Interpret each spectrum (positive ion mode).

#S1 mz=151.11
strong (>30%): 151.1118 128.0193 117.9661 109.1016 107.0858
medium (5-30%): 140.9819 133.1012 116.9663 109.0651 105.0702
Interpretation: Fragments with one fitting formula: 133.1012 C10H13+, 109.1016 C8H13+, 107.0858 C8H11+, 105.0702 C8H9+. It comes off at 11.8 min.

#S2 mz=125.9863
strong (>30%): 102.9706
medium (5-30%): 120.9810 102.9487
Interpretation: Likely inorganic or metal-containing ion. Confidence 0.65. It comes off at 11.9 min.

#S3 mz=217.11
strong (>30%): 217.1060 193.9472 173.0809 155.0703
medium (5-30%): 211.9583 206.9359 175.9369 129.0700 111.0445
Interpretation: Not annotated. It comes off at 12.0 min.

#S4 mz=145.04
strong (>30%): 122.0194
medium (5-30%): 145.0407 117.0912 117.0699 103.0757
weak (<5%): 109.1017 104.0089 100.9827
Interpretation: No confident match or formula. It comes off at 12.0 min.

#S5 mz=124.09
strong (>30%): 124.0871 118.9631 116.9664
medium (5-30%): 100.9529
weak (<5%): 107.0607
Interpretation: Likely inorganic or metal-containing ion. Confidence 0.80. It comes off at 11.8 min.

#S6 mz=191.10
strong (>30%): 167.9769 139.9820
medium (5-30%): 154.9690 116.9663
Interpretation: Likely inorganic or metal-containing ion. Confidence 0.80. It comes off at 12.0 min.

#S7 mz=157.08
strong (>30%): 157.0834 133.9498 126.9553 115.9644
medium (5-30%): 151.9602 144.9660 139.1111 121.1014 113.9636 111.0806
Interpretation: Unassigned. It comes off at 11.9 min.

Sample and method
MS platform: qExactive
Study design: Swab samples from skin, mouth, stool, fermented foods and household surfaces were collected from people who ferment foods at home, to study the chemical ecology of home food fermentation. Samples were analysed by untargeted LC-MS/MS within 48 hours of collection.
Run type: blank
Method: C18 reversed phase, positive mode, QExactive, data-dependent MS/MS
Data set: Fermentation Festival Samples GNPS
